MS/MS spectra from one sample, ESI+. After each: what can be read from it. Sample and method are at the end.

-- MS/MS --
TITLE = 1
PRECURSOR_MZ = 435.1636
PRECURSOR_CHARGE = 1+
1) 71.0854	5 C5H11+
2) 125.0594	10 C7H9O2+
3) 167.0699	100 C9H11O3+
4) 168.0732	6
5) 171.0284	22 C7H7O5+
6) 179.0698	68 C10H11O3+
7) 295.0804	13 C14H15O7+
8) 319.0802	13 C16H15O7+
9) 337.0908	77 C16H17O8+ loss of C6H10O
10) 338.0943	9
Interpretation: Best ion formula, uncertain: C22H27O9+. tR 334 s.

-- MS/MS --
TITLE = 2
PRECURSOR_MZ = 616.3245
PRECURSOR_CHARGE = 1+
1) 180.0802	22 C13H10N+
2) 249.1505	28 C18H19N+•
3) 292.1689	18 C20H22NO+
4) 360.1950	22 C24H26NO2+
5) 502.2575	28 C31H36NO5+
6) 522.2626	60 C34H36NO4+ loss of C3H10O3
7) 528.2365	20 C32H34NO6+ loss of C5H12O
8) 570.3195	100 C36H44NO5+ loss of CH2O2
9) 571.3228	20
10) 598.3148	48 C37H44NO6+ loss of H2O
Interpretation: Best ion formula, uncertain: C37H46NO7+. tR 339 s.

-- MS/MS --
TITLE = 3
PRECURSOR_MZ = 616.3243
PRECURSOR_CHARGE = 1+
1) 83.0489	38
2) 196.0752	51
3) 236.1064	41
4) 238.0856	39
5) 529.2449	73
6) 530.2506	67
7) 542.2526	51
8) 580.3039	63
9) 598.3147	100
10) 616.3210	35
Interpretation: Losses from the precursor: H2O to 598.3147, 2 H2O to 580.3039. Small ions: 83.0489 C5H7O+. No formula scored well. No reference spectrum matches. tR 307 s.

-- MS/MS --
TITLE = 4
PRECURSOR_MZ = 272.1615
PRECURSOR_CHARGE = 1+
1) 57.0701	5 C4H9+
2) 71.0855	4 C5H11+
3) 85.1010	4 C6H13+
4) 90.0548	11 C3H8NO2+
5) 95.0853	4 C7H11+
6) 109.1010	4 C8H13+
7) 123.1167	1 C9H15+
8) 165.1634	6 C12H21+
9) 254.2110	3
10) 272.1615	100 C15H23NNaO2+ precursor
Interpretation: Likely formula C15H23NO2 ([M+Na]+, ion C15H23NNaO2+). Likely class: Organooxygen compounds. This ion alone may not settle the call. tR 335 s.

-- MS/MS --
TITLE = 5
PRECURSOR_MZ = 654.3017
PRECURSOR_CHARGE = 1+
1) 292.1883	2 C15H27NNaO3+
2) 539.2266	5 C31H34NNaO6+•
3) 550.2193	2 C32H33NNaO6+
4) 567.2209	9 C32H34NNaO7+•
5) 568.2283	9 C32H35NNaO7+ loss of C5H10O
6) 596.2604	5 C34H39NNaO7+ loss of C3H6O
7) 608.2972	6 C36H43NNaO6+ loss of CH2O2
8) 636.2907	20 C37H43NNaO7+ loss of H2O
9) 637.2938	5
10) 654.3012	100 C37H45NNaO8+ precursor
Interpretation: Best ion formula, uncertain: C37H45NNaO8+. tR 321 s.

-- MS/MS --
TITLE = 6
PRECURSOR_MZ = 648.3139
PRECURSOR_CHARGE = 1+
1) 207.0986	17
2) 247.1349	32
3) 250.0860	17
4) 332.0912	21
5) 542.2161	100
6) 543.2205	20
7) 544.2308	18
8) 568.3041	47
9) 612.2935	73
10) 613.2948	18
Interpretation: Losses from the precursor: 2 H2O to 612.2935. No formula scored well. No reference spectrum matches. tR 312 s.

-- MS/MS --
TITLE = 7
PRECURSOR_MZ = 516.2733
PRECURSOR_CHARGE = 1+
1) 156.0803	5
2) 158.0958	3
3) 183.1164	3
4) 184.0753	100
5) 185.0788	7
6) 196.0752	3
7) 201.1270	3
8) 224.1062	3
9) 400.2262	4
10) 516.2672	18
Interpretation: Formula candidates: C32H38NO5+, score 0.80; C24H42N3O7S+, score 0.20. Under C32H38NO5+: assigned ions: 184.0753 C12H10NO+, 156.0803 C11H10N+. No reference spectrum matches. tR 321 s.

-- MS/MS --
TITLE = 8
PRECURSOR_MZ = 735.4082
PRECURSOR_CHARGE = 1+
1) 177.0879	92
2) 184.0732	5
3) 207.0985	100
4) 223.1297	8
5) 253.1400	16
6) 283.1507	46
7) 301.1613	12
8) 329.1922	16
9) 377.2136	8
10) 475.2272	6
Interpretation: No formula scored well. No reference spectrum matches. tR 330 s.

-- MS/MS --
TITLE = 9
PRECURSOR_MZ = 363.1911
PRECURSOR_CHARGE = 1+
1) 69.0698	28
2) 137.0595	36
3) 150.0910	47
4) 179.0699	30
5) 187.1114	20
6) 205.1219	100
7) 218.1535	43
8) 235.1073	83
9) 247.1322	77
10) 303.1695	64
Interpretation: Losses from the precursor: C2H4O2 to 303.1695. Small ions: 150.0910 C9H12NO+, 137.0595 C8H9O2+, 69.0698 C5H9+. Formula candidates: C19H27N2O5+, score 0.45. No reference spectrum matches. tR 327 s.

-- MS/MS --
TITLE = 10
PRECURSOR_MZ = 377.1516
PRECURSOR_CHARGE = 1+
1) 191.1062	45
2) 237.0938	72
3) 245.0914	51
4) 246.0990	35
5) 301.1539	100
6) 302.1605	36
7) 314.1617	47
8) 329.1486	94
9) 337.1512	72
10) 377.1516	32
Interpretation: Reads as metal adduct ion. tR 311 s.

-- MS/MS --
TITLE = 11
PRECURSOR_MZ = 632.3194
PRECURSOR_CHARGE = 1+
1) 59.0493	100 C3H7O+
2) 226.0858	44 C14H12NO2+
3) 238.0855	30 C15H12NO2+
4) 252.1013	33 C16H14NO2+
5) 290.1169	62 C19H16NO2+
6) 300.1374	44 C21H18NO+
7) 358.1793	80 C24H24NO2+
8) 513.2500	44 C32H35NO5+•
9) 614.3091	40 C37H44NO7+ loss of H2O
10) 632.3190	33 C37H46NO8+ precursor
Interpretation: Likely formula C37H45NO8 ([M+H]+, ion C37H46NO8+). This scan alone may not settle the call. tR 339 s.

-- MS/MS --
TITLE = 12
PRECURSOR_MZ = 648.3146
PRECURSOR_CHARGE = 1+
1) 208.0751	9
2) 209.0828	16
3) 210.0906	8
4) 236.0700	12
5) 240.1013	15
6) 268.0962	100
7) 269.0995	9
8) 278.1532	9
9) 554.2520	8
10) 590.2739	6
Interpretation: Formula candidates: C37H46NO9+, score 0.80. Under C37H46NO9+: assigned ions: 590.2739 C34H40NO8+, 554.2520 C34H36NO6+, 278.1532 C19H20NO+, 268.0962 C16H14NO3+, 240.1013 C15H14NO2+, 236.0700 C15H10NO2+, 210.0906 C14H12NO+, 208.0751 C14H10NO+. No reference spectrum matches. tR 342 s.

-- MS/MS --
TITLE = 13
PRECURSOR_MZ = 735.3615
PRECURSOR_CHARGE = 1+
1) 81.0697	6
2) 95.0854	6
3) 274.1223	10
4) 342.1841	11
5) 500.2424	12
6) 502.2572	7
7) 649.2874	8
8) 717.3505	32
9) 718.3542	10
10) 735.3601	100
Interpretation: Losses from the precursor: H2O to 717.3505. Small ions: 95.0854 C7H11+, 81.0697 C6H9+. Formula candidates: C44H51N2O8+, score 0.47; C42H52N2NaO8+, score 0.37. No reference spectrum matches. tR 310 s.

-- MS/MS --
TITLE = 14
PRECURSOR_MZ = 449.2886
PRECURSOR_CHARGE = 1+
1) 81.0697	23 C6H9+
2) 105.0697	10 C8H9+
3) 107.0853	12 C8H11+
4) 119.0853	20 C9H11+
5) 133.1009	12 C10H13+
6) 135.1165	36 C10H15+
7) 179.0699	82 C10H11O3+
8) 203.1790	12 C15H23+
9) 211.0960	100 C11H15O4+
10) 337.1513	26
Interpretation: [M+H]+ of C26H40O6; best candidate, uncertain: COC(=O)C1=C(C)C(C)(CC=C(C)CCC=C(C)CCC(O)C(C)(C)O)C(O)=C(C)C1=O. tR 323 s.
Candidates for C26H40O6 [M+H]+, with the chance of each: COC(=O)C1=C(C)C(C)(CC=C(C)CCC=C(C)CCC(O)C(C)(C)O)C(O)=C(C)C1=O 62%; COC(=O)C1=C(C)C(C)(CC=C(C)CCC2C(C)(O)CCC(O)C2(C)C)C(=O)C(C)=C1O 7%; something else 31%

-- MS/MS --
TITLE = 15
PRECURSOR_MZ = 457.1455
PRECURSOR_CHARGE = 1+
1) 81.0697	3
2) 95.0490	3
3) 95.0854	4 C7H11+
4) 130.0649	3
5) 181.0104	8 C6H6NaO5+
6) 189.0518	12 C9H10NaO3+
7) 193.0104	23 C7H6NaO5+
8) 359.0727	100 C16H16NaO8+ loss of C6H10O
9) 360.0761	11
10) 457.1458	80 C22H26NaO9+ precursor
Interpretation: Likely formula C22H26O9 ([M+Na]+, ion C22H26NaO9+). tR 335 s.

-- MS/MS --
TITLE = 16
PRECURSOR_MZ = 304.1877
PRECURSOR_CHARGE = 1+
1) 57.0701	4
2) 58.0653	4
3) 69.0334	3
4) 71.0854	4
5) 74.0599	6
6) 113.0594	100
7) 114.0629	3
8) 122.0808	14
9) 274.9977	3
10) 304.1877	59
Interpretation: Small ions: 122.0808 C4H12NO3+, 113.0594 C6H9O2+, 74.0599 C3H8NO+. No formula scored well. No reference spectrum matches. tR 334 s.

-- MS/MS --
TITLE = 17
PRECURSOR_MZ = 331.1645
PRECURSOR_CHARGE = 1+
1) 69.0707	5 C5H9+
2) 81.0706	6 C6H9+
3) 94.0411	23 C6H6O+•
4) 107.0489	12 C7H7O+
5) 157.0604	100 C6H9N2O3+
6) 175.1113	13 C12H15O+
7) 176.0700	5 C10H10NO2+
8) 204.0650	7 C11H10NO3+
9) 232.0599	11 C12H10NO4+ loss of C6H13N
10) 263.1021	16 C13H15N2O4+ loss of C5H8
Interpretation: [M+H]+ of C18H22N2O4; best candidate, uncertain: Saroclazine C, CC(C)=CCOc1ccc(CC2C(=O)N(C)C(=O)C(=O)N2C)cc1. tR 323 s.
Candidates for C18H22N2O4 [M+H]+, with the chance of each: Saroclazine C, CC(C)=CCOc1ccc(CC2C(=O)N(C)C(=O)C(=O)N2C)cc1 53%; something else 47%

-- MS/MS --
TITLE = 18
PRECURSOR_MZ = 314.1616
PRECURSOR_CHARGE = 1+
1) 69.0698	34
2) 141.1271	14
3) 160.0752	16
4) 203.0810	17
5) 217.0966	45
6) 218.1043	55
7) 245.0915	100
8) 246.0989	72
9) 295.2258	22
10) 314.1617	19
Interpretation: Losses from the precursor: C5H8 to 246.0989. Small ions: 141.1271 C9H17O+, 69.0698 C5H9+. No formula scored well. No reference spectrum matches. tR 304 s.

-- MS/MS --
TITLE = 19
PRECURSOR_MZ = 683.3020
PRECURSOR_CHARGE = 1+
1) 178.0344	17 C5H8NO6+
2) 285.0838	29 C13H14N2NaO4+
3) 353.1461	100 C18H22N2NaO4+
4) 353.2286	7
5) 354.1492	11
Interpretation: Best ion formula, uncertain: C36H44N4NaO8+. This ion alone may not settle the call. tR 306 s.

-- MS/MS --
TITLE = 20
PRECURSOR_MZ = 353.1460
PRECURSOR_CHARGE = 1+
1) 178.0345	43 C6H7N2NaO3+•
2) 179.0399	2
3) 179.0697	4 C10H11O3+
4) 285.0838	52 C13H14N2NaO4+ loss of C5H8
5) 286.0870	5
6) 335.2184	3
7) 353.1465	100 C18H22N2NaO4+ precursor
Interpretation: Best ion formula, uncertain: C18H22N2NaO4+. This ion alone may not settle the call. tR 305 s.

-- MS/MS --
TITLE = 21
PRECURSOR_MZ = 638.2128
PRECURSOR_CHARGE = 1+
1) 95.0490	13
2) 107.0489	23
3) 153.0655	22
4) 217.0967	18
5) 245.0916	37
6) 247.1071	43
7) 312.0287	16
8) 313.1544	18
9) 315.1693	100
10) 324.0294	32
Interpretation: Small ions: 153.0655 C7H9N2O2+, 107.0489 C7H7O+, 95.0490 C6H7O+. No formula scored well. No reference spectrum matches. tR 334 s.

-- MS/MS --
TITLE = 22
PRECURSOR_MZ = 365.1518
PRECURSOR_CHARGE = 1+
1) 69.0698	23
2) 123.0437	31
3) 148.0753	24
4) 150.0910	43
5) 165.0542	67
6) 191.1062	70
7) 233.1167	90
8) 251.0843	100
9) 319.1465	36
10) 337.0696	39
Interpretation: Reads as calcium adduct ion (CaC12H29N4O4S+). tR 318 s.

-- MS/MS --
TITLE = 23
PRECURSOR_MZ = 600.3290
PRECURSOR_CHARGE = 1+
1) 119.0853	25 C9H11+
2) 506.2676	34 C34H36NO3+ loss of C3H10O3
3) 513.2495	90 C32H35NO5+•
4) 514.2540	88
5) 524.2778	100 C34H38NO4+ loss of C3H8O2
6) 525.2815	22
7) 530.2524	25 C32H36NO6+ loss of C5H10
8) 554.3248	19 C36H44NO4+ loss of CH2O2
9) 582.3190	63 C37H44NO5+ loss of H2O
10) 600.3330	44 C37H46NO6+ precursor
Interpretation: Best ion formula, uncertain: C37H46NO6+. This scan alone may not settle the call. tR 339 s.

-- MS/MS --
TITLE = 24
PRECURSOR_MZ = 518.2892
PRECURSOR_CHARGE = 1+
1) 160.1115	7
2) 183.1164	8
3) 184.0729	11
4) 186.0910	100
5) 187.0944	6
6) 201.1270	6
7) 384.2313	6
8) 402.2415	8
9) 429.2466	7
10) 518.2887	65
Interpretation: Formula candidates: C32H40NO5+, score 0.80. Under C32H40NO5+: main product ions: 402.2415 C27H32NO2+, 384.2313 C27H30NO+, 201.1270 C14H17O+, 186.0910 C12H12NO+, 183.1164 C14H15+, 160.1115 C11H14N+. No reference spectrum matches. tR 310 s.

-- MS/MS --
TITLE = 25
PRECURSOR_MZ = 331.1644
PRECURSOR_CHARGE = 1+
1) 69.0698	22 C5H9+
2) 107.0489	10 C7H7O+
3) 147.0675	9
4) 148.0753	14 C9H10NO+
5) 157.0604	14 C6H9N2O3+
6) 175.0150	9
7) 204.0650	50 C11H10NO3+
8) 232.0598	100 C12H10NO4+ loss of C6H13N
9) 233.0631	7
10) 263.1020	40 C13H15N2O4+ loss of C5H8
Interpretation: [M+H]+ of C18H22N2O4; best candidate, uncertain: Saroclazine C, CC(C)=CCOc1ccc(CC2C(=O)N(C)C(=O)C(=O)N2C)cc1. This scan alone may not settle the call. tR 302 s.
Candidates for C18H22N2O4 [M+H]+, with the chance of each: Saroclazine C, CC(C)=CCOc1ccc(CC2C(=O)N(C)C(=O)C(=O)N2C)cc1 64%; something else 36%

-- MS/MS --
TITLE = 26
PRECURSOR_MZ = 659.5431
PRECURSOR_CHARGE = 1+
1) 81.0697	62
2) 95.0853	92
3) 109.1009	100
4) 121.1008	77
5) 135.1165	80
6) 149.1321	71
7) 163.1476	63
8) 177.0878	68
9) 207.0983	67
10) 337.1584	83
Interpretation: Small ions: 163.1476 C12H19+, 149.1321 C11H17+, 135.1165 C10H15+, 121.1008 C9H13+, 109.1009 C8H13+, 95.0853 C7H11+, 81.0697 C6H9+. No formula scored well. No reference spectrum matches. tR 299 s.

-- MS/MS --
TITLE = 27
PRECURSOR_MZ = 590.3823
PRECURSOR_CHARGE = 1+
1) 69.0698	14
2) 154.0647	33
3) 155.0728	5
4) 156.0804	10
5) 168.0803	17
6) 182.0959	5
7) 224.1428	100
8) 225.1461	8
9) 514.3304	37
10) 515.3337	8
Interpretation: Formula candidates: C37H52NO5+, score 0.68. Under C37H52NO5+: fragments: 514.3304 C34H44NO3+, 224.1428 C16H18N+, 182.0959 C13H12N+, 168.0803 C12H10N+, 156.0804 C11H10N+, 154.0647 C11H8N+, 69.0698 C5H9+. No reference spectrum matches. tR 336 s.

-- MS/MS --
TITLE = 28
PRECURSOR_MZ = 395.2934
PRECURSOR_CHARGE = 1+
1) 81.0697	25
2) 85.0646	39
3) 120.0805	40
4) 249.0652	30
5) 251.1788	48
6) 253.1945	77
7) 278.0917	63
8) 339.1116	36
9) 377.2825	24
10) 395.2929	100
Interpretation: Losses from the precursor: H2O to 377.2825. Small ions: 120.0805 C8H10N+, 85.0646 C5H9O+, 81.0697 C6H9+. Often a marker: 120.0805 (phenylalanine immonium); isomers are possible. No formula scored well. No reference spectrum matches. tR 320 s.

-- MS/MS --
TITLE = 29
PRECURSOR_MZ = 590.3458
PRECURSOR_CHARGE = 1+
1) 174.0546	35 C10H8NO2+
2) 199.0624	23 C12H9NO2+•
3) 214.0857	100 C13H12NO2+
4) 226.0856	25 C14H12NO2+
5) 282.1481	58 C18H20NO2+
6) 486.2625	24 C31H36NO4+
7) 504.2731	37 C31H38NO5+ loss of C5H10O
8) 536.3144	17 C36H42NO3+ loss of 3 H2O
9) 554.3253	16 C36H44NO4+ loss of 2 H2O
10) 572.3348	39 C36H46NO5+ loss of H2O
Interpretation: Best ion formula, uncertain: C36H48NO6+. This ion alone may not settle the call. tR 302 s.

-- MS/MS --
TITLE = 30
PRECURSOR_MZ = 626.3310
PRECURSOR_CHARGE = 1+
1) 81.0334	76 C5H5O+
2) 95.0853	19 C7H11+
3) 123.0802	35 C8H11O+
4) 193.0717	17
5) 224.1428	21 C16H18N+
6) 322.1289	17 C16H20NO6+
7) 348.1445	55 C18H22NO6+
8) 390.1917	29
9) 416.2070	100 C23H30NO6+
10) 626.3322	40 C35H48NO9+ precursor
Interpretation: Best ion formula, uncertain: C35H48NO9+. tR 335 s.
Candidates for C35H47NO9 [M+H]+, with the chance of each: Rhizoxin, COC(C(C)=CC=CC(C)=Cc1coc(C)n1)C(C)C1CC(O)C2(C)OC2C=CC(C)C2CC(CC(=O)O2)CC2OC2C(=O)O1 10%; something else 90%

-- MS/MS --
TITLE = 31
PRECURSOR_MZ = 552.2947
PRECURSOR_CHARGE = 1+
1) 107.0489	49 C7H7O+
2) 161.1320	11 C12H17+
3) 163.1477	9 C12H19+
4) 187.1478	9 C14H19+
5) 205.1584	16 C14H21O+
6) 489.2624	21 C31H37O5+ loss of CH5NO2
7) 491.2785	11 C31H39O5+ loss of CH3NO2
8) 516.2736	13 C32H38NO5+ loss of 2 H2O
9) 534.2839	100 C32H40NO6+ loss of H2O
10) 535.2877	19
Interpretation: Best ion formula, uncertain: C32H42NO7+. This ion alone may not settle the call. tR 337 s.

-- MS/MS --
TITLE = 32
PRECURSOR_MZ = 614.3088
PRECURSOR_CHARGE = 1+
1) 196.0751	17 C13H10NO+
2) 265.1452	16 C18H19NO+•
3) 276.1011	54 C18H14NO2+
4) 318.1118	30 C20H16NO3+
5) 344.1632	25 C23H22NO2+
6) 516.2365	100 C31H34NO6+ loss of C6H10O
7) 517.2413	28
8) 586.3142	76 C36H44NO6+ loss of CO
9) 587.3181	17
10) 614.3081	27 C37H44NO7+ precursor
Interpretation: Best ion formula, uncertain: C37H44NO7+. This ion alone may not settle the call. tR 319 s.

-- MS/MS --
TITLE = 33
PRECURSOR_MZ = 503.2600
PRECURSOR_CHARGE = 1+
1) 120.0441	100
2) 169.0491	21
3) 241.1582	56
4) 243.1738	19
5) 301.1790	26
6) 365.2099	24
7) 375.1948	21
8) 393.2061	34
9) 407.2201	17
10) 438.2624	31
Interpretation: Small ions: 169.0491 C8H9O4+. No formula scored well. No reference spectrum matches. tR 308 s.

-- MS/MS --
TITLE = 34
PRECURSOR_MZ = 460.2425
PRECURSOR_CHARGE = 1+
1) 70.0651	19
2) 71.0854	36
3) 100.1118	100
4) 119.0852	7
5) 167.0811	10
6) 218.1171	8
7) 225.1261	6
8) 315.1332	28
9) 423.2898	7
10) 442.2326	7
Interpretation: Small ions: 167.0811 C8H11N2O2+, 119.0852 C9H11+, 100.1118 C6H14N+, 71.0854 C5H11+, 70.0651 C4H8N+. Often a marker: 70.0651 (proline immonium); isomers are possible. Formula candidates: C24H34N3O6+, score 0.44. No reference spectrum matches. tR 334 s.

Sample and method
Organism listed for the study: Alternaria
Mass spectrometer: Q Exactive
Preparation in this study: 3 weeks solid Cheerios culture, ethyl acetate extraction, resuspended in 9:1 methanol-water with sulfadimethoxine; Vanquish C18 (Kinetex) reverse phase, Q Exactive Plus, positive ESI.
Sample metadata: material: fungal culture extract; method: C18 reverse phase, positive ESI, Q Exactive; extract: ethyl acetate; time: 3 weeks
Dataset: Chemical and Genetic Fungal Diversity
